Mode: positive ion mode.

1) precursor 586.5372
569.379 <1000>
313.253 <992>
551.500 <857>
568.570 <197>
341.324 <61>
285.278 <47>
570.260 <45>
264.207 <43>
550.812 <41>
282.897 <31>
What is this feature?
Tentative composition C35H72NO5+. This scan alone may not settle the call. Eluted at 53.7 min.

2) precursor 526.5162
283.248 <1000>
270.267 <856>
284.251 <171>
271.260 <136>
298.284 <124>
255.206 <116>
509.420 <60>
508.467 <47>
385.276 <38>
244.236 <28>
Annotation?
Tentative composition C33H68NO3+. This scan alone may not settle the call. Eluted at 53.7 min.

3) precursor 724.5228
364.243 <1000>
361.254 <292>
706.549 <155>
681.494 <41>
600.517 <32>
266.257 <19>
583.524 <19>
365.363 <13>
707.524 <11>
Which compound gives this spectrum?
Tentative composition C41H75NO7P+. This scan alone may not settle the call. Eluted at 53.8 min.

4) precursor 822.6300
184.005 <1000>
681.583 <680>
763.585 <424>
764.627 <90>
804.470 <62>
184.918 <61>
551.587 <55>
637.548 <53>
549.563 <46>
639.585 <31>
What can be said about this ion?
Tentative composition C48H89NO7P+. This scan alone may not settle the call. Eluted at 53.9 min.

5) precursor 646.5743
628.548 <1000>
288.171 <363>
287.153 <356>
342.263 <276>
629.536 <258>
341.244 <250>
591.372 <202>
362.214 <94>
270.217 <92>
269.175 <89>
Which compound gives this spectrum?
Tentative composition C41H76NO4+. This scan alone may not settle the call. Eluted at 54.0 min.

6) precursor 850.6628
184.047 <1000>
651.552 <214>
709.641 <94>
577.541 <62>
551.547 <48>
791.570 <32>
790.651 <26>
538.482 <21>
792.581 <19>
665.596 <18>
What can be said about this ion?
Tentative composition C50H93NO7P+. Some main peaks are unassigned, so the spectrum may be mixed. Eluted at 54.1 min.

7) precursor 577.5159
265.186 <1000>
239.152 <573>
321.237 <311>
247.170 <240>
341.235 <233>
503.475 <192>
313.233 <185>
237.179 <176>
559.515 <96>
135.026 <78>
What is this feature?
The ion is C37H69O4+. This scan alone may not settle the call. Eluted at 54.3 min.

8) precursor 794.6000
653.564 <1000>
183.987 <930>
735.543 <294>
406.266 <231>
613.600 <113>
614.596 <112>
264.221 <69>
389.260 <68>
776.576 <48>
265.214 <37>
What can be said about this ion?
Tentative composition C46H85NO7P+. This scan alone may not settle the call. Eluted at 54.4 min.

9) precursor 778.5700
392.255 <1000>
387.254 <413> = C27H33NO+•
760.579 <177>
637.566 <168> = C40H78O3P+
390.252 <71>
418.274 <62>
735.529 <58> = C43H76O7P+ (C2H5N lost)
393.272 <53>
743.611 <29>
183.988 <29>
Identity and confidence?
A weak lead: PE 40:4, C45H82NO8P, [M+H-H2O]+. Eluted at 54.5 min.

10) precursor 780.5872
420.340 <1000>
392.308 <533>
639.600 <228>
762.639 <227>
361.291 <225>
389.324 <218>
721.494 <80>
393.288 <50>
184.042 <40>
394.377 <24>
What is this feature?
Tentative composition C45H83NO7P+. This scan alone may not settle the call. Eluted at 54.6 min.

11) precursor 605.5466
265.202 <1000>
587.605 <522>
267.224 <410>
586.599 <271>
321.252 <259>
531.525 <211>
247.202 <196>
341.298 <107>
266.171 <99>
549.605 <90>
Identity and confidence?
The ion is C39H73O4+. This scan alone may not settle the call. Eluted at 54.7 min.

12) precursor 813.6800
184.015 <1000> = C7H7NO3P+
795.689 <229>
628.556 <175>
184.843 <32>
754.605 <18>
627.556 <17>
753.549 <17>
Annotation?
Tentative composition C47H94N2O6P+. Eluted at 54.8 min.

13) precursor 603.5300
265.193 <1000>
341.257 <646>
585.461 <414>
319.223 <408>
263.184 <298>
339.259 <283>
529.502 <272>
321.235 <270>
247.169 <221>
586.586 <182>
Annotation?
Tentative composition C39H71O4+. This scan alone may not settle the call. Eluted at 54.9 min.

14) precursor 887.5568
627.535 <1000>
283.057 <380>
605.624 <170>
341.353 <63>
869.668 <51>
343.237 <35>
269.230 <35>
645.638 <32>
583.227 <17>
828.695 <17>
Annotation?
Tentative composition C47H84O13P+. Eluted at 54.9 min.

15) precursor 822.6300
184.006 <1000>
642.641 <789>
763.582 <681> = C45H82NO6P+•
681.603 <655> = C45H79NO3+•
660.636 <292>
779.581 <241> = C45H82NO7P+•
764.644 <150>
637.546 <115>
551.476 <95> = C31H68O5P+
804.538 <93>
Best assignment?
Tentative composition C48H89NO7P+. Eluted at 54.9 min.

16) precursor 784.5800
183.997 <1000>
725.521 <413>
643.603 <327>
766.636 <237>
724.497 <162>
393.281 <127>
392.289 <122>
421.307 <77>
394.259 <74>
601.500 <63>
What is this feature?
Tentative composition C44H83NO8P+. Some main peaks are unassigned, so the spectrum may be mixed. Eluted at 55.1 min.

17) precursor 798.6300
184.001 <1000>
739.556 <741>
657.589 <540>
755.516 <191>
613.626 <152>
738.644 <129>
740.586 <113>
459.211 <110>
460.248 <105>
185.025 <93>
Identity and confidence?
Tentative composition C46H89NO7P+. This scan alone may not settle the call. Eluted at 55.2 min.

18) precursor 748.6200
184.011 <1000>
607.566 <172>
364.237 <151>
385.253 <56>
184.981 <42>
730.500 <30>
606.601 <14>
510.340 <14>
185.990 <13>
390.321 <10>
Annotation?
A weak lead: PC O-34:0, C42H86NO7P, [M+H]+. This scan alone may not settle the call. Eluted at 55.2 min.

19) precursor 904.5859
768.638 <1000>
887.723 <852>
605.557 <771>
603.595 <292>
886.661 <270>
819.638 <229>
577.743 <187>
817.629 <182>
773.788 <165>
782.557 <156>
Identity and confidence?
Tentative composition C47H87NO13P+. This scan alone may not settle the call. Eluted at 55.3 min.

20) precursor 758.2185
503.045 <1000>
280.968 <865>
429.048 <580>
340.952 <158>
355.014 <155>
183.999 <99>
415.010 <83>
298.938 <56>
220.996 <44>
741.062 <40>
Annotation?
Likely siloxane background ion. This scan alone may not settle the call. Eluted at 55.4 min.

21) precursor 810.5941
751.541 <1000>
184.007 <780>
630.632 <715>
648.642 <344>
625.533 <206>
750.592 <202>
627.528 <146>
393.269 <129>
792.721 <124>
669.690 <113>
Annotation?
Tentative composition C46H85NO8P+. This scan alone may not settle the call. Eluted at 55.5 min.

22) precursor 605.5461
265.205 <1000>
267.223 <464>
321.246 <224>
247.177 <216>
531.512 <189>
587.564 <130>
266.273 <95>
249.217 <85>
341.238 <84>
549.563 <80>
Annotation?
Tentative composition C39H73O4+. This scan alone may not settle the call. Eluted at 55.6 min.

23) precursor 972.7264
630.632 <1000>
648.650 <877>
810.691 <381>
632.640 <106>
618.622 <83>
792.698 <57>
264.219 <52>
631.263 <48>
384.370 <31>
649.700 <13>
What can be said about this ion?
The ion is C54H102NO13+. This scan alone may not settle the call. Eluted at 55.7 min.

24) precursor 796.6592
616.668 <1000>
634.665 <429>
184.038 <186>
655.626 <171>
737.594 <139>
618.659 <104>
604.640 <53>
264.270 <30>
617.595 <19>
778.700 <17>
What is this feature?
The ion is C47H90NO8+. This scan alone may not settle the call. Eluted at 55.8 min.

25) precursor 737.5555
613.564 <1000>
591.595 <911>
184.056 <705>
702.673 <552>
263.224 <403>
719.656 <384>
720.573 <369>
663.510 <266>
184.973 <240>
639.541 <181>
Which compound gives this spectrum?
Tentative composition C42H78N2O6P+. This scan alone may not settle the call. Eluted at 56.0 min.

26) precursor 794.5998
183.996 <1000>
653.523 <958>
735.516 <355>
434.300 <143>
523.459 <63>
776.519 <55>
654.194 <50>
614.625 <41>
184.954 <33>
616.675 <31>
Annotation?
Tentative composition C46H85NO7P+. This scan alone may not settle the call. Eluted at 56.0 min.

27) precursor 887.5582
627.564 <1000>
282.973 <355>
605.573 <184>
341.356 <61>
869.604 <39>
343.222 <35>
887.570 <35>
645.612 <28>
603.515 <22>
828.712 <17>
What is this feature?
Tentative composition C47H84O13P+. This scan alone may not settle the call. Eluted at 56.1 min.

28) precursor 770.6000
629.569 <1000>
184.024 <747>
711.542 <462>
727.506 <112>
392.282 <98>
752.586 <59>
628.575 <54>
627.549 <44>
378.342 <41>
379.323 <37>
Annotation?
Tentative composition C44H85NO7P+. This scan alone may not settle the call. Eluted at 56.2 min.

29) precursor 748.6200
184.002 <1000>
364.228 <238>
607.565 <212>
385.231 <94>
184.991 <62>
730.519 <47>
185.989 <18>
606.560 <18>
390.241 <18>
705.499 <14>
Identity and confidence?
Tentative composition C42H87NO7P+. This scan alone may not settle the call. Eluted at 56.3 min.

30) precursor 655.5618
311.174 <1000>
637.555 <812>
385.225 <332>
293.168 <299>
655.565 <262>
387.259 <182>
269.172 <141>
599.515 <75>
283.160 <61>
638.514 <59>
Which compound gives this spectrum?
Tentative composition C43H75O4+. This scan alone may not settle the call. Some main peaks are unassigned, so the spectrum may be mixed. Eluted at 56.4 min.

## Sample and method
Source: Homo sapiens
Instrument: LTQ Orbitrap Velos
Preparation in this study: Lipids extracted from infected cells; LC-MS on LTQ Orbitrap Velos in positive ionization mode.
Time: 0 h post-infection
Strain: 2B4
Treatment: icSARS-CoV infection
Material: cells
Dose: MOI 5
Method: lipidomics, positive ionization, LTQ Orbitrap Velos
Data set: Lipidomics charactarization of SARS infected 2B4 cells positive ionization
Keywords: proteomics
